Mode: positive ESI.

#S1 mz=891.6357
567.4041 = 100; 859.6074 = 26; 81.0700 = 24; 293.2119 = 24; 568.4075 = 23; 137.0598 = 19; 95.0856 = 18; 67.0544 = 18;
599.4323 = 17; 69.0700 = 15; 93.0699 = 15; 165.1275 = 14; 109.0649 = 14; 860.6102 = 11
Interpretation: By mass alone: 165.1275 C11H17O+, 109.0649 C7H9O+, 95.0856 C7H11+, 93.0699 C7H9+, 81.0700 C6H9+, 69.0700 C5H9+, 67.0544 C5H7+. No confident formula. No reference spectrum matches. Observed at 9.0 min.

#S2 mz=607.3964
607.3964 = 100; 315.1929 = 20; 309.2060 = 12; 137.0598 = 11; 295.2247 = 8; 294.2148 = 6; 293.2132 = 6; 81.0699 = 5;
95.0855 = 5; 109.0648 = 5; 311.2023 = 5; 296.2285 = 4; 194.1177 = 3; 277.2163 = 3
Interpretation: Tentative composition C36H56NaO6+. Observed at 9.0 min.
Assigned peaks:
- 81.0699: C6H9+
- 95.0855: C7H11+
- 109.0648: C7H9O+
- 137.0598: C8H9O2+
- 277.2163: C18H29O2+
- 295.2247: C16H32NaO3+
- 309.2060: C18H29O4+
- 315.1929: C18H28NaO3+
- 607.3964: C36H56NaO6+ (precursor)

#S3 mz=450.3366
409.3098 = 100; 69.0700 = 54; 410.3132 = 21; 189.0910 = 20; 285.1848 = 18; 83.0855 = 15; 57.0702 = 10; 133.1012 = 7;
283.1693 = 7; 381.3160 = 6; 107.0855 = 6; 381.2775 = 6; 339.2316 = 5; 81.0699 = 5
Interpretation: Tentative composition C30H44NO2+. Another ion of the same compound would help confirm this. Observed at 9.0 min.
Assigned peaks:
- 57.0702: C4H9+
- 69.0700: C5H9+
- 81.0699: C6H9+
- 83.0855: C6H11+
- 107.0855: C8H11+
- 189.0910: C12H13O2+
- 283.1693: C19H23O2+
- 285.1848: C19H25O2+
- 339.2316: C23H31O2+
- 381.3160: C27H41O+ (C3H3NO lost)
- 409.3098: C28H41O2+ (C2H3N lost)

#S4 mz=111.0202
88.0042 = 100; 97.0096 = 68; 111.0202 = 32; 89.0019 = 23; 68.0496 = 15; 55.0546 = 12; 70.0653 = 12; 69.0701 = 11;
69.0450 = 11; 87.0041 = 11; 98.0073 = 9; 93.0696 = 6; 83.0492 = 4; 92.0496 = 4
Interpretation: No confident formula. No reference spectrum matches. Observed at 9.0 min.

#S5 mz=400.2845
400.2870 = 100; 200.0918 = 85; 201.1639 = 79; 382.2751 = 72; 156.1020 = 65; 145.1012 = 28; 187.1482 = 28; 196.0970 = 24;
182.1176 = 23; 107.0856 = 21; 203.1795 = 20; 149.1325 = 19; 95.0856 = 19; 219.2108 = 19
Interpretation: C25H38NO3+; most likely C25H37NO3 as [M+H]+. No structure assigned. Observed at 9.0 min.
Assigned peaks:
- 95.0856: C7H11+
- 107.0856: C8H11+
- 145.1012: C11H13+
- 149.1325: C11H17+
- 156.1020: C8H14NO2+
- 182.1176: C10H16NO2+
- 187.1482: C14H19+
- 196.0970: C10H14NO3+
- 201.1639: C15H21+
- 203.1795: C15H23+
- 219.2108: C16H27+
- 382.2751: C25H36NO2+ (H2O lost)
- 400.2870: C25H38NO3+ (precursor)
Possible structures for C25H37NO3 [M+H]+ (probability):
- CC=C(C)C1C(C)=CC2CCCC(C)C2C1C(=O)C1=C(O)C(C(C)C)N(C)C1=O, p=0.42
- CC=C(C)C1C(C)=CC2CCCC(C)C2C1C(O)=C1C(=O)NC(C(C)CC)C1=O (in silico), p=0.04
- something else, p=0.54

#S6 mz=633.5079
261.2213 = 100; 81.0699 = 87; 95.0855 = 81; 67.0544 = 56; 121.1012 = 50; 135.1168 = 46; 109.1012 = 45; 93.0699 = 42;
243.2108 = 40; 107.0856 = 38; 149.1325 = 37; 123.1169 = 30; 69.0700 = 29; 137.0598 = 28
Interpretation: Tentative composition C39H69O6+. Observed at 9.1 min.
Assigned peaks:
- 67.0544: C5H7+
- 69.0700: C5H9+
- 81.0699: C6H9+
- 93.0699: C7H9+
- 95.0855: C7H11+
- 107.0856: C8H11+
- 109.1012: C8H13+
- 123.1169: C9H15+
- 135.1168: C10H15+
- 137.0598: C8H9O2+
- 149.1325: C11H17+
- 243.2108: C18H27+
- 261.2213: C18H29O+

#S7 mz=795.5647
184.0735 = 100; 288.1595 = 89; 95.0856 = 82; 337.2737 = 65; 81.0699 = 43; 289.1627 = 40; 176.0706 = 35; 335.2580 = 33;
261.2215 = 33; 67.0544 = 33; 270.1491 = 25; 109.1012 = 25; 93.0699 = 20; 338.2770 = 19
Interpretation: Tentative composition C42H81N2NaO8P+. Another ion of the same compound would help confirm this. Observed at 9.1 min.
Assigned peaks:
- 67.0544: C5H7+
- 81.0699: C6H9+
- 93.0699: C7H9+
- 95.0856: C7H11+
- 109.1012: C8H13+
- 176.0706: C10H10NO2+
- 261.2215: C18H29O+
- 270.1491: C17H20NO2+
- 288.1595: C17H22NO3+

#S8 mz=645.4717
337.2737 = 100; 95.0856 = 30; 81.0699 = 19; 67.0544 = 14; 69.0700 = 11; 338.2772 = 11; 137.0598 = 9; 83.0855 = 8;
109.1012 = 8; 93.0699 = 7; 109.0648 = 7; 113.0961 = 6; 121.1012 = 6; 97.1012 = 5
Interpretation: Tentative composition C39H65O7+. Observed at 9.1 min.
Assigned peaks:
- 67.0544: C5H7+
- 69.0700: C5H9+
- 81.0699: C6H9+
- 83.0855: C6H11+
- 93.0699: C7H9+
- 95.0856: C7H11+
- 97.1012: C7H13+
- 109.0648: C7H9O+
- 109.1012: C8H13+
- 113.0961: C7H13O+
- 137.0598: C8H9O2+
- 337.2737: C21H37O3+

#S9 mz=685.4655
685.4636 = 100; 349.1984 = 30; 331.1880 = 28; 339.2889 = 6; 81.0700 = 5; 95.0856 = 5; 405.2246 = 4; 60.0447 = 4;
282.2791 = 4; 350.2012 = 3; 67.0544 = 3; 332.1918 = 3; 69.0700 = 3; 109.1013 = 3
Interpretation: Tentative composition C39H66NaO8+. Another ion of the same compound would help confirm this. Observed at 9.1 min.
Assigned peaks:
- 67.0544: C5H7+
- 69.0700: C5H9+
- 81.0700: C6H9+
- 95.0856: C7H11+
- 109.1013: C8H13+
- 331.1880: C18H28NaO4+
- 339.2889: C21H39O3+
- 349.1984: C18H30NaO5+
- 405.2246: C21H34NaO6+
- 685.4636: C39H66NaO8+ (precursor)

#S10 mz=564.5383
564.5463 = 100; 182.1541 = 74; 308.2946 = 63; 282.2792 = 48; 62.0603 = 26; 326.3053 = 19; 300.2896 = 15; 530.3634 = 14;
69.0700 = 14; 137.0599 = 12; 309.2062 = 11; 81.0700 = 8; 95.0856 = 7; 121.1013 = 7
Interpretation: By mass alone: 137.0599 C8H9O2+, 95.0856 C7H11+, 81.0700 C6H9+, 69.0700 C5H9+, 62.0603 C2H8NO+. No confident formula. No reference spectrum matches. Observed at 9.1 min.

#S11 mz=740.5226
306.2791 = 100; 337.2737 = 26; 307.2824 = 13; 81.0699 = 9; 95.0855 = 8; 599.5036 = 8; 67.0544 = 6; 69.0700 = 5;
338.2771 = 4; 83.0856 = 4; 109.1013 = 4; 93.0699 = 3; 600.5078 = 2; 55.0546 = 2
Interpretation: C41H75NO8P+; most likely C41H74NO8P as [M+H]+. No structure assigned. Observed at 9.1 min.
Assigned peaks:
- 67.0544: C5H7+
- 69.0700: C5H9+
- 81.0699: C6H9+
- 95.0855: C7H11+
- 306.2791: C20H36NO+
- 337.2737: C21H37O3+
- 599.5036: C39H67O4+
Possible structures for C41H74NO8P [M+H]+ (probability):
- LNAPE 18:2/N-18:2, CCCCCC=CCC=CCCCCCCCC(=O)NCCOP(=O)(O)OCC(O)COC(=O)CCCCCCCC=CCC=CCCCCC, p=0.30
- something else, p=0.70

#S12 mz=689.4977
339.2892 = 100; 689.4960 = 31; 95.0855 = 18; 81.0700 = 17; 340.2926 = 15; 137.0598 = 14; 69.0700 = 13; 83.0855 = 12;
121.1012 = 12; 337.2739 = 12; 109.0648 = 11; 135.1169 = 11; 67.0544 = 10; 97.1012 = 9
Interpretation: Tentative composition C39H70NaO8+. Another ion of the same compound would help confirm this. Observed at 9.2 min.
Assigned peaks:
- 67.0544: C5H7+
- 69.0700: C5H9+
- 81.0700: C6H9+
- 83.0855: C6H11+
- 95.0855: C7H11+
- 97.1012: C7H13+
- 109.0648: C7H9O+
- 135.1169: C10H15+
- 137.0598: C8H9O2+
- 337.2739: C21H37O3+
- 339.2892: C21H39O3+
- 689.4960: C39H70NaO8+ (precursor)

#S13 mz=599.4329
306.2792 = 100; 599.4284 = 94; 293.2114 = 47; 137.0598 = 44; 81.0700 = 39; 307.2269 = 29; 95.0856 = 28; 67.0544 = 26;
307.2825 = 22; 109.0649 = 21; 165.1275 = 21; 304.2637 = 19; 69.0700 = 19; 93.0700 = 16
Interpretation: Tentative composition C37H59O6+. Another ion of the same compound would help confirm this. Observed at 9.2 min.
Assigned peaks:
- 67.0544: C5H7+
- 69.0700: C5H9+
- 81.0700: C6H9+
- 93.0700: C7H9+
- 95.0856: C7H11+
- 109.0649: C7H9O+
- 137.0598: C8H9O2+
- 165.1275: C11H17O+
- 293.2114: C18H29O3+
- 307.2269: C19H31O3+
- 599.4284: C37H59O6+ (precursor)

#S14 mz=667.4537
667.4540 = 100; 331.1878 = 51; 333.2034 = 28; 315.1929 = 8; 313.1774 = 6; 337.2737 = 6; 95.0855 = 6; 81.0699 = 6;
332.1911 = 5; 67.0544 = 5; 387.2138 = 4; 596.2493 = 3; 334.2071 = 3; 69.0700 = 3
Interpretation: By mass alone: 95.0855 C7H11+, 81.0699 C6H9+, 69.0700 C5H9+, 67.0544 C5H7+. No confident formula. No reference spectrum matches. Observed at 9.2 min.

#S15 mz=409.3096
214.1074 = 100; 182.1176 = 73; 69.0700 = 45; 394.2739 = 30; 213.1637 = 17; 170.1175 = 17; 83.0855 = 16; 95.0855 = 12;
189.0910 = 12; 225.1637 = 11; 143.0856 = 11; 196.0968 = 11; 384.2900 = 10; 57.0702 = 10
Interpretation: Composition C28H41O2+; not identified further. A better scan would help confirm this. Much of the strong signal is not assigned to this ion. Observed at 9.2 min.

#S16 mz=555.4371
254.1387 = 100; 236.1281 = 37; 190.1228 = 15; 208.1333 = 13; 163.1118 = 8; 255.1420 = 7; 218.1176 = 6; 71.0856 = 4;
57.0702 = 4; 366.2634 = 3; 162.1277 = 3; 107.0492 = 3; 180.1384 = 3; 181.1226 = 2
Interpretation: Tentative composition C31H59N2O6+. Observed at 9.2 min.
Assigned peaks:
- 71.0856: C5H11+
- 163.1118: C11H15O+
- 190.1228: C12H16NO+
- 208.1333: C12H18NO2+
- 218.1176: C13H16NO2+
- 236.1281: C13H18NO3+
- 254.1387: C13H20NO4+

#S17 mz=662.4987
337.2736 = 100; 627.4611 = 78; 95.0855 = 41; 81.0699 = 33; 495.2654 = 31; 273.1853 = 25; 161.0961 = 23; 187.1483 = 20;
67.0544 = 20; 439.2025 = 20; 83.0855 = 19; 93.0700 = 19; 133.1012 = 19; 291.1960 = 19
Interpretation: Tentative composition C39H68NO7+. Another ion of the same compound would help confirm this. Observed at 9.2 min.
Assigned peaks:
- 67.0544: C5H7+
- 81.0699: C6H9+
- 83.0855: C6H11+
- 93.0700: C7H9+
- 95.0855: C7H11+
- 161.0961: C11H13O+
- 187.1483: C14H19+
- 273.1853: C18H25O2+
- 291.1960: C18H27O3+
- 337.2736: C21H37O3+
- 627.4611: C39H63O6+ (H2O + NH3 lost)

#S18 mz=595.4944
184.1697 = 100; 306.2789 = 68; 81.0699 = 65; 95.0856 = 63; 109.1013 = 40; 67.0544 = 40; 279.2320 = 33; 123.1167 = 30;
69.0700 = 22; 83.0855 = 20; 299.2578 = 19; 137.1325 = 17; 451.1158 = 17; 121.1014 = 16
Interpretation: C36H67O6+; most likely C36H66O6 as [M+H]+. No structure assigned. Observed at 9.2 min.
Assigned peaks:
- 67.0544: C5H7+
- 69.0700: C5H9+
- 81.0699: C6H9+
- 83.0855: C6H11+
- 95.0856: C7H11+
- 109.1013: C8H13+
- 123.1167: C9H15+
- 137.1325: C10H17+
- 279.2320: C18H31O2+
- 299.2578: C18H35O3+

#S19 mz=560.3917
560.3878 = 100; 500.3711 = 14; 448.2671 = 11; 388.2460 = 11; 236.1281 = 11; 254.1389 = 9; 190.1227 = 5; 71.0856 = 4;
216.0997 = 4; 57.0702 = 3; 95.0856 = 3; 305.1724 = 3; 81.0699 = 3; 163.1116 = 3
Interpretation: Neutral losses: C2H4O2 to 500.3711. By mass alone: 163.1116 C11H15O+, 95.0856 C7H11+, 81.0699 C6H9+, 71.0856 C5H11+, 57.0702 C4H9+. No confident formula. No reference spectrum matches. Observed at 9.2 min.

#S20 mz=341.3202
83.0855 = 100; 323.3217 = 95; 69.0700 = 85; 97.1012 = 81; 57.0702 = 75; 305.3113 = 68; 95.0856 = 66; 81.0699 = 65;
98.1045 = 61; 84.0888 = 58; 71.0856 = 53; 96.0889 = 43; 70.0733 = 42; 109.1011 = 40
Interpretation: Composition C25H41+; not identified further. A better scan would help confirm this. Observed at 9.2 min.
Assigned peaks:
- 57.0702: C4H9+
- 69.0700: C5H9+
- 71.0856: C5H11+
- 81.0699: C6H9+
- 83.0855: C6H11+
- 95.0856: C7H11+
- 97.1012: C7H13+
- 109.1011: C8H13+

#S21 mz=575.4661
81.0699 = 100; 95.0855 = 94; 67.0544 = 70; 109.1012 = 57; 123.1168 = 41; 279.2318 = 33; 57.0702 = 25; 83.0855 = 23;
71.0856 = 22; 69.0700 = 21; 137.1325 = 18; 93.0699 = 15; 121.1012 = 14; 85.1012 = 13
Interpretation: Tentative composition C36H63O5+. Observed at 9.2 min.
Assigned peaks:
- 57.0702: C4H9+
- 67.0544: C5H7+
- 69.0700: C5H9+
- 71.0856: C5H11+
- 81.0699: C6H9+
- 83.0855: C6H11+
- 85.1012: C6H13+
- 93.0699: C7H9+
- 95.0855: C7H11+
- 109.1012: C8H13+
- 123.1168: C9H15+
- 137.1325: C10H17+
- 279.2318: C18H31O2+

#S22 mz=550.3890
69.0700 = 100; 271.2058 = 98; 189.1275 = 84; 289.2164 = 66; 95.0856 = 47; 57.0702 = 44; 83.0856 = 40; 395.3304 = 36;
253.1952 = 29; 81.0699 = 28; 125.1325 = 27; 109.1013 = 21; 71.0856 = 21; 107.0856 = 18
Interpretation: Tentative composition C33H53NNaO4+. Another ion of the same compound would help confirm this. Observed at 9.2 min.
Assigned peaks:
- 57.0702: C4H9+
- 69.0700: C5H9+
- 71.0856: C5H11+
- 81.0699: C6H9+
- 83.0856: C6H11+
- 95.0856: C7H11+
- 107.0856: C8H11+
- 109.1013: C8H13+
- 125.1325: C9H17+
- 189.1275: C13H17O+
- 253.1952: C19H25+
- 271.2058: C19H27O+
- 289.2164: C19H29O2+
- 395.3304: C28H43O+

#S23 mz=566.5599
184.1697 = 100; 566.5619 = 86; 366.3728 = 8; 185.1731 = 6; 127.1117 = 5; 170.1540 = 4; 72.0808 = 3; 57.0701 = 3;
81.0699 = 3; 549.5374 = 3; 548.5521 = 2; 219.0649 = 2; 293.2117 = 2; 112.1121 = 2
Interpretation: C35H72N3O2+; most likely C35H71N3O2 as [M+H]+. No structure assigned. Observed at 9.3 min.
Assigned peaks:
- 127.1117: C8H15O+
- 170.1540: C10H20NO+
- 184.1697: C11H22NO+
- 366.3728: C24H48NO+
- 566.5619: C35H72N3O2+ (precursor)
Possible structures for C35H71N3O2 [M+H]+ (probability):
- CCCCCCCCCCCCCCCCCCCC(=O)NCCCCNCCCNC(=O)CCCCCCC (in silico), p=0.14
- something else, p=0.86

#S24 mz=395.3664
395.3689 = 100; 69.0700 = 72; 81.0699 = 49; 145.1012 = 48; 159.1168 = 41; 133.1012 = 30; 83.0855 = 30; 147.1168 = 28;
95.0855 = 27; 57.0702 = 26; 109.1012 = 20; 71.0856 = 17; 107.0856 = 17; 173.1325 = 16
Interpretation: C29H47+; most likely C29H50O2 as [M+H-2H2O]+. No structure assigned. Observed at 9.3 min.
Assigned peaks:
- 57.0702: C4H9+
- 69.0700: C5H9+
- 71.0856: C5H11+
- 81.0699: C6H9+
- 83.0855: C6H11+
- 95.0855: C7H11+
- 107.0856: C8H11+
- 109.1012: C8H13+
- 145.1012: C11H13+
- 147.1168: C11H15+
- 159.1168: C12H15+
- 173.1325: C13H17+
- 395.3689: C29H47+ (precursor)

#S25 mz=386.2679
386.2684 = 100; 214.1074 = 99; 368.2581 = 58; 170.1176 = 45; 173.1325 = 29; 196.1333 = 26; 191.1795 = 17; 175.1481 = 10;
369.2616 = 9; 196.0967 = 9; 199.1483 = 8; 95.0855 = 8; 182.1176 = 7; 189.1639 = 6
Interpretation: C24H36NO3+; most likely C24H35NO3 as [M+H]+. No structure assigned. Observed at 9.3 min.
Assigned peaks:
- 95.0855: C7H11+
- 170.1176: C9H16NO2+
- 173.1325: C13H17+
- 175.1481: C13H19+
- 182.1176: C10H16NO2+
- 189.1639: C14H21+
- 191.1795: C14H23+
- 196.0967: C10H14NO3+
- 196.1333: C11H18NO2+
- 199.1483: C15H19+
- 368.2581: C24H34NO2+ (H2O lost)
- 386.2684: C24H36NO3+ (precursor)

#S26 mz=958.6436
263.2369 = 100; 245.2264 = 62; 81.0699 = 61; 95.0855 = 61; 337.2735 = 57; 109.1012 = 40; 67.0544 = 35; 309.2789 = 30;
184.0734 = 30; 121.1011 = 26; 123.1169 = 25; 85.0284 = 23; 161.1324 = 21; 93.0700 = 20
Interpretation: By mass alone: 161.1324 C12H17+, 123.1169 C9H15+, 109.1012 C8H13+, 95.0855 C7H11+, 93.0700 C7H9+, 85.0284 C4H5O2+, 81.0699 C6H9+, 67.0544 C5H7+. No confident formula. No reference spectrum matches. Observed at 9.3 min.

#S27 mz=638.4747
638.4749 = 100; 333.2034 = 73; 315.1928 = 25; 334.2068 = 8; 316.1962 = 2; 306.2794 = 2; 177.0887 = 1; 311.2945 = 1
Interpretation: Tentative composition C38H65NNaO5+. Another ion of the same compound would help confirm this. Observed at 9.3 min.
Assigned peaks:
- 315.1928: C18H28NaO3+
- 333.2034: C18H30NaO4+
- 638.4749: C38H65NNaO5+ (precursor)

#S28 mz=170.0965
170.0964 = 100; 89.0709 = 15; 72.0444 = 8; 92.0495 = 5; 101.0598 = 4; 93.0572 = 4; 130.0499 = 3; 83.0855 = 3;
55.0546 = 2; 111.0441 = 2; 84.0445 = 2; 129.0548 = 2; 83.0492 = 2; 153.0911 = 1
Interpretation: Composition C12H12N+; not identified further. Observed at 9.3 min.

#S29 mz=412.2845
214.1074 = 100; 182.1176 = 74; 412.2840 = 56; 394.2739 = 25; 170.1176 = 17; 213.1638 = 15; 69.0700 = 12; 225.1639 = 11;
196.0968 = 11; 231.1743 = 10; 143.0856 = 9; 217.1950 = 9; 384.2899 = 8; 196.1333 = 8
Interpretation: Composition C26H38NO3+; not identified further. Observed at 9.3 min.
Assigned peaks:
- 69.0700: C5H9+
- 143.0856: C11H11+
- 170.1176: C9H16NO2+
- 182.1176: C10H16NO2+
- 196.0968: C10H14NO3+
- 196.1333: C11H18NO2+
- 213.1638: C16H21+
- 217.1950: C16H25+
- 225.1639: C17H21+
- 231.1743: C16H23O+
- 384.2899: C25H38NO2+ (CO lost)
- 394.2739: C26H36NO2+ (H2O lost)
- 412.2840: C26H38NO3+ (precursor)

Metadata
Organism: Alternaria
Mass spectrometer: Q Exactive
Material: fungal culture extract
Extract: ethyl acetate
Time: 3 weeks
Method: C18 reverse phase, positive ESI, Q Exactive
Study: Chemical and Genetic Fungal Diversity
